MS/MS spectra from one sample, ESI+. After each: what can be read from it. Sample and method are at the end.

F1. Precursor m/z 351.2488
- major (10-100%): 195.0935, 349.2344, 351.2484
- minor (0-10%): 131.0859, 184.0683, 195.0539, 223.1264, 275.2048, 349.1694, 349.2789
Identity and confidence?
Composition C19H36NaO4+; not identified further. Another ion of the same compound would help confirm this. Retention time: 391 s.

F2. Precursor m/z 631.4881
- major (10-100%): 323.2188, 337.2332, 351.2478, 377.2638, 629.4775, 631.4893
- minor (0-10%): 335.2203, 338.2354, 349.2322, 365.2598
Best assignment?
Ion C37H68NaO6+, likely [M+Na]+ of C37H68O6; structure open. Class: Glycerolipids. This scan alone may not settle the call. Retention time: 553 s.
Annotated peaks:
  337.2332 = C18H34NaO4+
  349.2322 = C19H34NaO4+
  351.2478 = C19H36NaO4+
  377.2638 = C21H38NaO4+
  631.4893 = C37H68NaO6+ (precursor)

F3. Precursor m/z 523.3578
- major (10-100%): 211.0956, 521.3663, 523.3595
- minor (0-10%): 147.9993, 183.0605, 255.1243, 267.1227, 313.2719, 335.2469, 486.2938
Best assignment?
Ion formula probably C28H52NaO7+. Retention time: 487 s.
Annotated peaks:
  255.1243 = C13H19O5+
  313.2719 = C19H37O3+
  523.3595 = C28H52NaO7+ (precursor)

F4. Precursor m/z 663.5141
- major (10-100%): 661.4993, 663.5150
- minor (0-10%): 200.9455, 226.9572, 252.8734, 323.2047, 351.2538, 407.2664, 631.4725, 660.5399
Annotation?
Ion formula probably C38H72NaO7+. This scan alone may not settle the call. Retention time: 548 s.

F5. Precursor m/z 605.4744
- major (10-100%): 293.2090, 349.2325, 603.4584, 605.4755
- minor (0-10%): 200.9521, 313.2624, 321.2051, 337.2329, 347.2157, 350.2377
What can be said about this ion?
Ion formula probably C37H65O6+. This scan alone may not settle the call. Retention time: 545 s.

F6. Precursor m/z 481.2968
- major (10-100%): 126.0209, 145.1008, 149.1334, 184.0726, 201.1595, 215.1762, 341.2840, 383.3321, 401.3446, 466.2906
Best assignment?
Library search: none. No confident formula. Losses from the precursor: SO3 to 401.3446. Small ions: 149.1334 C11H17+. Retention time: 320 s.

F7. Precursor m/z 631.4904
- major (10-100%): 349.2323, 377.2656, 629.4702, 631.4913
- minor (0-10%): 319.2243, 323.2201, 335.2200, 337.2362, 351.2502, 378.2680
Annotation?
Ion C37H68NaO6+, likely [M+Na]+ of C37H68O6; structure open. Class: Glycerolipids. This scan alone may not settle the call. Retention time: 554 s.
Annotated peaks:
  349.2323 = C19H34NaO4+
  631.4913 = C37H68NaO6+ (precursor)

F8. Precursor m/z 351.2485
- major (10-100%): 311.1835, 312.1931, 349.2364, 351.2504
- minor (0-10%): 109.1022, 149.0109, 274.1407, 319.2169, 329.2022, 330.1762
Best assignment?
Ion formula probably C19H36NaO4+. Another ion of the same compound would help confirm this. Retention time: 399 s.

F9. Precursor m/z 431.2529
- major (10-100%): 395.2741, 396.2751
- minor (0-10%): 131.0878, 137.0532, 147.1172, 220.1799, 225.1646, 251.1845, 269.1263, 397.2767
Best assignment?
Ion formula probably C27H36NaO3+. Another ion of the same compound would help confirm this. Some main peaks are unassigned, so the spectrum may be mixed. Retention time: 378 s.

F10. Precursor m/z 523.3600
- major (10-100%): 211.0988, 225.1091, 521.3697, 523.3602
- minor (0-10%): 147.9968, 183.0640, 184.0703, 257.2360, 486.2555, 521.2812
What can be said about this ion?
Composition C28H52NaO7+; not identified further. This scan alone may not settle the call. Retention time: 483 s.

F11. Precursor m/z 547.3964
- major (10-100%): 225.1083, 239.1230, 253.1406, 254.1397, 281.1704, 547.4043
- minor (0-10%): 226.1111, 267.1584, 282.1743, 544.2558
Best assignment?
Ion C33H55O6+, likely [M+H]+ of C33H54O6; structure open. This scan alone may not settle the call. Retention time: 523 s.
Chance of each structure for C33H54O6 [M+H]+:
  COC(=O)CCCCCCCCCCCCCCCCCCCCCOC(=O)C=Cc1ccc(O)c(OC)c1 (0.13)
  COc1cc(C=CC(=O)OCCCCCCCCCCCCCCCCCCCCCCC(=O)O)ccc1O (in silico) (0.05)
  none of these (0.82)
Annotated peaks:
  253.1406 = C14H21O4+
  267.1584 = C15H23O4+
  547.4043 = C33H55O6+ (precursor)

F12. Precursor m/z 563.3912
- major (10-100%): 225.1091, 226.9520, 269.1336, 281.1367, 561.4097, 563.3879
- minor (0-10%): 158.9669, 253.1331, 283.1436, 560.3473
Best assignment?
Ion formula probably C31H56NaO7+. This scan alone may not settle the call. Retention time: 501 s.

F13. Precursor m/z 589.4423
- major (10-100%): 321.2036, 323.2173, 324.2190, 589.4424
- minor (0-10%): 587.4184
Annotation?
Ion formula probably C34H62NaO6+. Retention time: 521 s.
Annotated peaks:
  323.2173 = C17H32NaO4+
  589.4424 = C34H62NaO6+ (precursor)

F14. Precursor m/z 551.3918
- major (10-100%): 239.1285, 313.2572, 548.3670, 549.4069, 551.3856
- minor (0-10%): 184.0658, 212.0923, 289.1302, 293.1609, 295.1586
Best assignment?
Ion formula probably C30H56NaO7+. Another ion of the same compound would help confirm this. Retention time: 505 s.

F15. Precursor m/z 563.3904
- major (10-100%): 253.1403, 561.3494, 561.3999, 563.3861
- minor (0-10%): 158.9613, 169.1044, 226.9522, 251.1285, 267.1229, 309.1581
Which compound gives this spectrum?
Ion formula probably C31H56NaO7+. This scan alone may not settle the call. Retention time: 494 s.

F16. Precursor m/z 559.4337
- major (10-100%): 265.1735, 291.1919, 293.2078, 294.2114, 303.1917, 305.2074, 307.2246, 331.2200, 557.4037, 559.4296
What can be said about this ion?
Ion formula probably C33H60NaO5+. This scan alone may not settle the call. Retention time: 540 s.
Annotated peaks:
  291.1919 = C16H28NaO3+
  303.1917 = C17H28NaO3+
  305.2074 = C17H30NaO3+
  559.4296 = C33H60NaO5+ (precursor)

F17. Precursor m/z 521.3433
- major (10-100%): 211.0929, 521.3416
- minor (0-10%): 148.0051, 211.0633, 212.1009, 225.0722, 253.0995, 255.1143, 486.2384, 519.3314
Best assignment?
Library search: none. No confident formula. Retention time: 466 s.

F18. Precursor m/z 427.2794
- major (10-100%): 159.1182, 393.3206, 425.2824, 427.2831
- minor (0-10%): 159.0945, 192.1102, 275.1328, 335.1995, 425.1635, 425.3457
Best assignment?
Composition C25H40NaO4+; not identified further. Another ion of the same compound would help confirm this. Retention time: 368 s.

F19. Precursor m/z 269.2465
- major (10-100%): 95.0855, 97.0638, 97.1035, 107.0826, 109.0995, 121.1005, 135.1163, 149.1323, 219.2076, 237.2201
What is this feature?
Composition C17H33O2+; not identified further. This scan alone may not settle the call. Retention time: 474 s.
Annotated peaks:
  95.0855 = C7H11+
  97.0638 = C6H9O+
  109.0995 = C8H13+
  121.1005 = C9H13+
  135.1163 = C10H15+
  237.2201 = C16H29O+ (loss of CH4O)

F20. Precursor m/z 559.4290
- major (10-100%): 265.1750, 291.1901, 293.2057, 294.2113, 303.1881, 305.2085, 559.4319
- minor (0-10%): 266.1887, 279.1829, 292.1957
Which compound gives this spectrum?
Ion formula probably C33H60NaO5+. This scan alone may not settle the call. Retention time: 536 s.
Annotated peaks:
  265.1750 = C14H26NaO3+
  291.1901 = C16H28NaO3+
  293.2057 = C16H30NaO3+
  559.4319 = C33H60NaO5+ (precursor)

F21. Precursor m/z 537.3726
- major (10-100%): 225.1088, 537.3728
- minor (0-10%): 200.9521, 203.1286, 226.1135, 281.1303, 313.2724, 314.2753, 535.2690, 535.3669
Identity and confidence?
Ion formula probably C29H54NaO7+. Retention time: 494 s.
Annotated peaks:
  203.1286 = C10H19O4+
  225.1088 = C10H18NaO4+
  313.2724 = C19H37O3+
  537.3728 = C29H54NaO7+ (precursor)

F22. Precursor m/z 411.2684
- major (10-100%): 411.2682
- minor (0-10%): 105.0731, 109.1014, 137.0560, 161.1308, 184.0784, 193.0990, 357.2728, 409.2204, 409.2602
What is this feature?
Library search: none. No confident formula. Small ions: 109.1014 C8H13+. Retention time: 339 s.

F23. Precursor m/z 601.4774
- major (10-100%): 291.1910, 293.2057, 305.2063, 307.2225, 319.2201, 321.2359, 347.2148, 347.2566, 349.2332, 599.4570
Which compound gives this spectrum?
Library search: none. Ranked ion formulas (unconfirmed): C33H65N2O7+, score 0.14. Retention time: 552 s.

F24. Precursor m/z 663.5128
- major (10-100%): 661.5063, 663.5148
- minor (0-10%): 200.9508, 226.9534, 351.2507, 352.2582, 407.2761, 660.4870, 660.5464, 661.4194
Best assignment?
Ion formula probably C38H72NaO7+. This scan alone may not settle the call. Retention time: 549 s.

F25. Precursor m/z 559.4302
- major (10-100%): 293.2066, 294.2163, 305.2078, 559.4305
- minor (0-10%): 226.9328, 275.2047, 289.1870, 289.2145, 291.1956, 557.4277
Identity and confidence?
Ion formula probably C33H60NaO5+. Retention time: 522 s.
Annotated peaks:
  293.2066 = C16H30NaO3+
  559.4305 = C33H60NaO5+ (precursor)

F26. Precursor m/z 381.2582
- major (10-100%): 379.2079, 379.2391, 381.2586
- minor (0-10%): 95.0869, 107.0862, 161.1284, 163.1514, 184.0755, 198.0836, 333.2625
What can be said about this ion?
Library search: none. No confident formula. Small ions: 107.0862 C8H11+, 95.0869 C7H11+. Retention time: 337 s.

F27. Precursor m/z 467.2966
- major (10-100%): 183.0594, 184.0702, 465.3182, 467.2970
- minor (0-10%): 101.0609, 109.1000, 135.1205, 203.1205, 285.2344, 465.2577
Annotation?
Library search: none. No confident formula. Small ions: 101.0609 C5H9O2+. Retention time: 443 s.

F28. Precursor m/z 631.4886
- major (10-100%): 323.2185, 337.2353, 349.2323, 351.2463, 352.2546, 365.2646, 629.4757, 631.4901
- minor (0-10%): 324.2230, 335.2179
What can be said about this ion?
Composition C37H68NaO6+; not identified further. Class: Glycerolipids. This scan alone may not settle the call. Retention time: 549 s.
Annotated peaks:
  349.2323 = C19H34NaO4+
  631.4901 = C37H68NaO6+ (precursor)

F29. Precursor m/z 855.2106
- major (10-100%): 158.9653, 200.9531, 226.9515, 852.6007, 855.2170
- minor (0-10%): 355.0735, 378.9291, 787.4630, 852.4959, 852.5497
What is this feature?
Ion formula probably C42H40NaO18+. This scan alone may not settle the call. Retention time: 559 s.

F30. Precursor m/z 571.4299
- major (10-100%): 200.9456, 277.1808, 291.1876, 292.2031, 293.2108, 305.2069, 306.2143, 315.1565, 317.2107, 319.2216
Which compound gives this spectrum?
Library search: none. Ranked ion formulas (unconfirmed): C31H59N2O7+, score 0.22. Retention time: 537 s.

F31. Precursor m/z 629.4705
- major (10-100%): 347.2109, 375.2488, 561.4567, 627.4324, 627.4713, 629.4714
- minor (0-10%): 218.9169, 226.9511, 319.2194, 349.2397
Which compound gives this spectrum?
Ion formula probably C37H66NaO6+. This scan alone may not settle the call. Retention time: 540 s.

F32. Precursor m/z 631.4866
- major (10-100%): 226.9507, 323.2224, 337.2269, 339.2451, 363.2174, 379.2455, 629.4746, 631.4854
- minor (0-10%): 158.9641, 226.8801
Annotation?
Composition C37H68NaO6+; not identified further. This scan alone may not settle the call. Retention time: 535 s.

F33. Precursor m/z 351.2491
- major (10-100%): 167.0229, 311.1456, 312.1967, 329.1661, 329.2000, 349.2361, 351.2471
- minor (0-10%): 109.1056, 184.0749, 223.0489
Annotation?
Ion formula probably C19H36NaO4+. Another ion of the same compound would help confirm this. Retention time: 401 s.

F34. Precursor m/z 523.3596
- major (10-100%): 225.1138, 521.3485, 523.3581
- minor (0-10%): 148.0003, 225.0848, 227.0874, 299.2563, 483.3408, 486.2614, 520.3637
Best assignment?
Composition C28H52NaO7+; not identified further. This scan alone may not settle the call. Retention time: 481 s.

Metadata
Source given for the study: animalia
Instrument: maXis
Preparation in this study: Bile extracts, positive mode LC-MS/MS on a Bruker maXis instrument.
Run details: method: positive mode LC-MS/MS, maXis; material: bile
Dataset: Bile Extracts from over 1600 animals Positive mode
Keywords: Bile Acids, Animals, Bile Salts
